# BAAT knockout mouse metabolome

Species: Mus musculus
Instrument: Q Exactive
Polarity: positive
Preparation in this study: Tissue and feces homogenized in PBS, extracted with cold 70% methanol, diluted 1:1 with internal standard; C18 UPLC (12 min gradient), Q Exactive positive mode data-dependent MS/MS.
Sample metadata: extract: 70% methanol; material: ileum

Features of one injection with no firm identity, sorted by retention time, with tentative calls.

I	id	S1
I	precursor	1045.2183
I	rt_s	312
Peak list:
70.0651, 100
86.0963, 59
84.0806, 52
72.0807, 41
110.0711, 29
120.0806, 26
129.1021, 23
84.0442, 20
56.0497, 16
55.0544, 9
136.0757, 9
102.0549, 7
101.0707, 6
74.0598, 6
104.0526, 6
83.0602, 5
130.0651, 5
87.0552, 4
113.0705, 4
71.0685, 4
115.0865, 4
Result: Fragments with one fitting formula: 136.0757 C8H10NO+, 129.1021 C6H13N2O+, 120.0806 C8H10N+, 110.0711 C5H8N3+, 102.0549 C4H8NO2+, 101.0707 C4H9N2O+, 86.0963 C5H12N+, 84.0806 C5H10N+, 84.0442 C4H6NO+, 83.0602 C4H7N2+, 74.0598 C3H8NO+, 72.0807 C4H10N+, 70.0651 C4H8N+, 56.0497 C3H6N+, 55.0544 C4H7+. Commonly read as 120.0806 (phenylalanine immonium), 110.0711 (histidine immonium), 86.0963 (leucine or isoleucine immonium), though other structures fit. No formula scored well. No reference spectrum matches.

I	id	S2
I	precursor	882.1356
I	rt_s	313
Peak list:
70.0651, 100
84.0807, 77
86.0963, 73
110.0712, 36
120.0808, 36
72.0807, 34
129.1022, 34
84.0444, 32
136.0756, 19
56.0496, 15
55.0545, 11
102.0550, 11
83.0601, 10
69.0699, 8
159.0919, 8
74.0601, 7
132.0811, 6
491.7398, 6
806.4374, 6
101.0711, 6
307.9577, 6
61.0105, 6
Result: Fragments with one fitting formula: 159.0919 C10H11N2+, 136.0756 C8H10NO+, 132.0811 C9H10N+, 129.1022 C6H13N2O+, 120.0808 C8H10N+, 110.0712 C5H8N3+, 102.0550 C4H8NO2+, 101.0711 C4H9N2O+, 86.0963 C5H12N+, 84.0807 C5H10N+, 84.0444 C4H6NO+, 83.0601 C4H7N2+, 74.0601 C3H8NO+, 72.0807 C4H10N+, 70.0651 C4H8N+, 69.0699 C5H9+, 56.0496 C3H6N+, 55.0545 C4H7+. Commonly read as 136.0756 (tyrosine immonium), 120.0808 (phenylalanine immonium), 110.0712 (histidine immonium), though other structures fit. No formula scored well. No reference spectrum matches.

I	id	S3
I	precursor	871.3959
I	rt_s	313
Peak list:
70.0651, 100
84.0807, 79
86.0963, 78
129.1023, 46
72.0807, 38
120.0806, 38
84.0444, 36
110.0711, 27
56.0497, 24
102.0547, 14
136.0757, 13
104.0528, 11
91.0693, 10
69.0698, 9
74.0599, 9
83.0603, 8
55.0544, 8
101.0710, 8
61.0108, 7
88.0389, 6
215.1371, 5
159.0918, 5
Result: Fragments with one fitting formula: 159.0918 C10H11N2+, 136.0757 C8H10NO+, 129.1023 C6H13N2O+, 120.0806 C8H10N+, 110.0711 C5H8N3+, 102.0547 C4H8NO2+, 101.0710 C4H9N2O+, 88.0389 C3H6NO2+, 86.0963 C5H12N+, 84.0807 C5H10N+, 84.0444 C4H6NO+, 83.0603 C4H7N2+, 74.0599 C3H8NO+, 72.0807 C4H10N+, 70.0651 C4H8N+, 69.0698 C5H9+, 56.0497 C3H6N+, 55.0544 C4H7+. Commonly read as 120.0806 (phenylalanine immonium), 110.0711 (histidine immonium), 86.0963 (leucine or isoleucine immonium), though other structures fit. No formula scored well. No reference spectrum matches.

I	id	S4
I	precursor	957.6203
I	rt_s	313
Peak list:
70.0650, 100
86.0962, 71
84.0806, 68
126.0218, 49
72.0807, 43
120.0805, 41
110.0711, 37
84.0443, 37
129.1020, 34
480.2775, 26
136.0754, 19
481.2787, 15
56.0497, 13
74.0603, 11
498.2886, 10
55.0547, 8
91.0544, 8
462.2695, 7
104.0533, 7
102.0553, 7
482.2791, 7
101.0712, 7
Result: Fragments with one fitting formula: 136.0754 C8H10NO+, 129.1020 C6H13N2O+, 120.0805 C8H10N+, 110.0711 C5H8N3+, 102.0553 C4H8NO2+, 101.0712 C4H9N2O+, 91.0544 C7H7+, 86.0962 C5H12N+, 84.0806 C5H10N+, 84.0443 C4H6NO+, 74.0603 C3H8NO+, 72.0807 C4H10N+, 70.0650 C4H8N+, 56.0497 C3H6N+, 55.0547 C4H7+. Commonly read as 136.0754 (tyrosine immonium), 120.0805 (phenylalanine immonium), 110.0711 (histidine immonium), though other structures fit. No formula scored well. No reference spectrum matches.

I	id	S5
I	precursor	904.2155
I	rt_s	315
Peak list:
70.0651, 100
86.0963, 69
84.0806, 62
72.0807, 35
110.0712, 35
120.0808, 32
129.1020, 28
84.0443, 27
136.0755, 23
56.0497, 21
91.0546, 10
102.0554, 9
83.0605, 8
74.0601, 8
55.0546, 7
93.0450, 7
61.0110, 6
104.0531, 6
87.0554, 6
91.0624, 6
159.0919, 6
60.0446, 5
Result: Fragments with one fitting formula: 159.0919 C10H11N2+, 136.0755 C8H10NO+, 129.1020 C6H13N2O+, 120.0808 C8H10N+, 110.0712 C5H8N3+, 102.0554 C4H8NO2+, 93.0450 C5H5N2+, 91.0546 C7H7+, 87.0554 C3H7N2O+, 86.0963 C5H12N+, 84.0806 C5H10N+, 84.0443 C4H6NO+, 83.0605 C4H7N2+, 74.0601 C3H8NO+, 72.0807 C4H10N+, 70.0651 C4H8N+, 60.0446 C2H6NO+, 56.0497 C3H6N+, 55.0546 C4H7+. Commonly read as 136.0755 (tyrosine immonium), 120.0808 (phenylalanine immonium), 110.0712 (histidine immonium), though other structures fit. No formula scored well. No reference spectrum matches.

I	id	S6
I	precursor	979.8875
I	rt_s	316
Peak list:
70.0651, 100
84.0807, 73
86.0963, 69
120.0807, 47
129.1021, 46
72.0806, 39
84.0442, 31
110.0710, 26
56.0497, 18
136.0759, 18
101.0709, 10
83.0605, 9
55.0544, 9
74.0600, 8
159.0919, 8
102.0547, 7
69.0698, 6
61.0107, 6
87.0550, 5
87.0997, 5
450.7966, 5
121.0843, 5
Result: Fragments with one fitting formula: 159.0919 C10H11N2+, 136.0759 C8H10NO+, 129.1021 C6H13N2O+, 120.0807 C8H10N+, 110.0710 C5H8N3+, 102.0547 C4H8NO2+, 101.0709 C4H9N2O+, 87.0550 C3H7N2O+, 86.0963 C5H12N+, 84.0807 C5H10N+, 84.0442 C4H6NO+, 83.0605 C4H7N2+, 74.0600 C3H8NO+, 72.0806 C4H10N+, 70.0651 C4H8N+, 69.0698 C5H9+, 56.0497 C3H6N+, 55.0544 C4H7+. Commonly read as 136.0759 (tyrosine immonium), 120.0807 (phenylalanine immonium), 110.0710 (histidine immonium), though other structures fit. No formula scored well. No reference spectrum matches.

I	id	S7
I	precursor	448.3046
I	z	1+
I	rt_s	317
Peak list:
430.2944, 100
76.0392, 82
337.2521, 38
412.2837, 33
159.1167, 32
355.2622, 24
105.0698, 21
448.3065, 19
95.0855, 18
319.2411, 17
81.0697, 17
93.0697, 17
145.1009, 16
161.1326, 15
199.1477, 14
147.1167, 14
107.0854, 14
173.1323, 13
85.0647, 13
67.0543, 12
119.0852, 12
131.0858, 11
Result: [M+H-H2O]+ of C26H43NO6; best candidate, uncertain: glycocholic acid, CC(CCC(=O)NCC(=O)O)C1CCC2C3C(O)CC4CC(O)CCC4(C)C3CC(O)C12C. Class: Steroids and steroid derivatives. (p = 0.60).
Structure candidates for C26H43NO6 [M+H-H2O]+, most likely first: glycocholic acid, CC(CCC(=O)NCC(=O)O)C1CCC2C3C(O)CC4CC(O)CCC4(C)C3CC(O)C12C 0.60; CC(CCC(=O)NCC(=O)O)C1CCC2C3(O)CCC4CC(O)CCC4(C)C3CC(O)C12C 0.05; not listed 0.35
Peak formulas, by exact mass: 448.3065 = precursor; 430.2944 = C26H40NO4+ (loss of H2O); 412.2837 = C26H38NO3+ (loss of 2 H2O); 355.2622 = C24H35O2+ (loss of C2H7NO3); 337.2521 = C24H33O+; 319.2411 = C24H31+; 199.1477 = C15H19+; 173.1323 = C13H17+; 161.1326 = C12H17+; 159.1167 = C12H15+; 147.1167 = C11H15+; 145.1009 = C11H13+; 131.0858 = C10H11+; 119.0852 = C9H11+; 107.0854 = C8H11+; 105.0698 = C8H9+; 95.0855 = C7H11+; 93.0697 = C7H9+; 85.0647 = C5H9O+; 81.0697 = C6H9+; 76.0392 = C2H6NO2+; 67.0543 = C5H7+

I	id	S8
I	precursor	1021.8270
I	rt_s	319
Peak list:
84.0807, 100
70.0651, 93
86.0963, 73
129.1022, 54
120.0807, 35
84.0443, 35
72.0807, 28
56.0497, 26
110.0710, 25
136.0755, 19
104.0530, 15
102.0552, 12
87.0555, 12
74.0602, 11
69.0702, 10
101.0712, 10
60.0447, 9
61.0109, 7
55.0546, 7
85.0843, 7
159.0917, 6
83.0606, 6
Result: Fragments with one fitting formula: 159.0917 C10H11N2+, 136.0755 C8H10NO+, 129.1022 C6H13N2O+, 120.0807 C8H10N+, 110.0710 C5H8N3+, 102.0552 C4H8NO2+, 101.0712 C4H9N2O+, 87.0555 C3H7N2O+, 86.0963 C5H12N+, 84.0807 C5H10N+, 84.0443 C4H6NO+, 83.0606 C4H7N2+, 74.0602 C3H8NO+, 72.0807 C4H10N+, 70.0651 C4H8N+, 69.0702 C5H9+, 60.0447 C2H6NO+, 56.0497 C3H6N+, 55.0546 C4H7+. Commonly read as 136.0755 (tyrosine immonium), 120.0807 (phenylalanine immonium), 110.0710 (histidine immonium), though other structures fit. No formula scored well. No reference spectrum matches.
